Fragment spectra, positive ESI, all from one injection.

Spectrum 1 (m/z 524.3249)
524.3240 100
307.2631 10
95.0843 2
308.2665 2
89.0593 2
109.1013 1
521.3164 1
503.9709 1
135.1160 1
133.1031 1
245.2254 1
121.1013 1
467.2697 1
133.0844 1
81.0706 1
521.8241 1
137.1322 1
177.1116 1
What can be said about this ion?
Fragments with one fitting formula: 137.1322 C10H17+, 121.1013 C9H13+, 109.1013 C8H13+, 89.0593 C4H9O2+. It comes off at 406 s.

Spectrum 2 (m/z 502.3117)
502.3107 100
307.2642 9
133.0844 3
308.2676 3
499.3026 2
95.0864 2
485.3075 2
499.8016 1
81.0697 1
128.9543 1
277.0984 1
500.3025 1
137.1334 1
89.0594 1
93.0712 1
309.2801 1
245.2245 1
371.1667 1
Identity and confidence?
Fragments with one fitting formula: 89.0594 C4H9O2+, 81.0697 C6H9+. It comes off at 406 s.

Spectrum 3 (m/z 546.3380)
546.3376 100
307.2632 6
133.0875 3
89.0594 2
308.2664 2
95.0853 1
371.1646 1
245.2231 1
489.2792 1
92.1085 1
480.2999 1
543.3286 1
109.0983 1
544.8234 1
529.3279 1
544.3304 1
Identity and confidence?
Fragments with one fitting formula: 95.0853 C7H11+, 89.0594 C4H9O2+. It comes off at 406 s.

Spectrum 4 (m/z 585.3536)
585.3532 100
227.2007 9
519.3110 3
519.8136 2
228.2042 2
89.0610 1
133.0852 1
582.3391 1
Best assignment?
Candidate ion formulas, none certain: C33H49N2O7+ (55% of fragment height). It comes off at 412 s.

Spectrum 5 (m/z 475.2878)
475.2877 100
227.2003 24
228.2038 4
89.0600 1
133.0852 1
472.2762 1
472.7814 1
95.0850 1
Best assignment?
Fragments with one fitting formula: 89.0600 C4H9O2+. Candidate ion formulas, none certain: C28H43O4S+ (67% of fragment height). Top candidate: [M+H]+ of C28H42O4S. It comes off at 414 s.

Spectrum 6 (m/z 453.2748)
453.2742 100 C27H37N2O4+ precursor
227.2006 36 C14H27O2+
228.2043 6
450.2664 2
89.0595 2
450.7668 2
133.0853 2
196.0863 1
218.1001 1
174.0723 1
Identity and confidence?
[M+H]+ of C27H36N2O4; best candidate, uncertain: Repaglinide, CCOc1cc(CC(=O)NC(CC(C)C)c2ccccc2N2CCCCC2)ccc1C(=O)O. A better scan would help confirm this. (p = 0.56). It comes off at 414 s.
Ranked candidates for C27H36N2O4 [M+H]+: Repaglinide, CCOc1cc(CC(=O)NC(CC(C)C)c2ccccc2N2CCCCC2)ccc1C(=O)O (56%); other (44%)

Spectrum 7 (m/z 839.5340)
839.5336 100 C40H80NaO16+ precursor
707.4529 3 C34H68NaO13+
708.4573 1
Identity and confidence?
[M+Na]+ of C40H80O16; a weak lead is CCCCCCCCCCCC(=O)OCCOCCOCCOCCOCCOCCOCCOCCOCCOCCOCCOCCOCCOCCO or something close to it. (p = 0.54). It comes off at 416 s.

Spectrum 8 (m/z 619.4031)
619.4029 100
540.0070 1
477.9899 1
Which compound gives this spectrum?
Ion formula probably C30H60NaO11+. A better scan would help confirm this. It comes off at 419 s.

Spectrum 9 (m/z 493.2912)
251.0659 100 C7H17NaO6P+
493.2927 25 C22H47NaO8P+ precursor
363.1916 23 C15H33NaO6P+
171.0996 15 C7H16NaO3+
381.1653 11 C14H31NaO8P+
120.9652 10
252.0677 10
364.1969 7
382.1702 3
383.1832 3
265.0828 3
Annotation?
Likely formula C22H47O8P ([M+Na]+, ion C22H47NaO8P+). (p = 0.82). It comes off at 423 s.

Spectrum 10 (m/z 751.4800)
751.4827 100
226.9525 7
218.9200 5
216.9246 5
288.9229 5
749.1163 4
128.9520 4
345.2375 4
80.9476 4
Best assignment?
Ion formula probably C36H72NaO14+. A better scan would help confirm this. It comes off at 424 s.

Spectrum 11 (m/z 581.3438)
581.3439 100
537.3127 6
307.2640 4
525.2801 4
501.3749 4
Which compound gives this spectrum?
Ion formula probably C33H54ClO4S+. It comes off at 450 s.

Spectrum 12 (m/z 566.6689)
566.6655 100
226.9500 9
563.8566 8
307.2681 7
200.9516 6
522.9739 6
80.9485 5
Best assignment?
Likely inorganic or metal-containing ion. (p = 0.65). It comes off at 451 s.

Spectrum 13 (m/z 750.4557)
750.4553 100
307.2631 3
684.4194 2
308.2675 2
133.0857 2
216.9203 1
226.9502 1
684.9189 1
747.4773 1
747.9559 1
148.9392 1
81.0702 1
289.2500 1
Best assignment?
Fragments with one fitting formula: 133.0857 C6H13O3+, 81.0702 C6H9+. It comes off at 452 s.

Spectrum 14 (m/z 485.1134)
485.1122 100 C23H21F3N2NaO3S+ precursor
158.9638 3 C2HFN2NaO2S+
128.9509 2
Identity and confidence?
Ion formula probably C23H21F3N2NaO3S+. Another ion of the same compound would help confirm this. (p = 0.78). It comes off at 461 s.

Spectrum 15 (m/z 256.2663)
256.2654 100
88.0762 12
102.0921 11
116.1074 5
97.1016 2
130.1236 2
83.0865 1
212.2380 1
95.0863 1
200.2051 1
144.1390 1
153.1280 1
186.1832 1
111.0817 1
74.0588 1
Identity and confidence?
No confident match or formula. It comes off at 467 s.

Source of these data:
Source given for the study: Marine Sediment
Instrument: impact
Method: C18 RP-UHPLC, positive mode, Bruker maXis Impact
Material: marine reef sediment
Extract: 50% methanol
Data set: SEED Sediment Samples Dec 2018
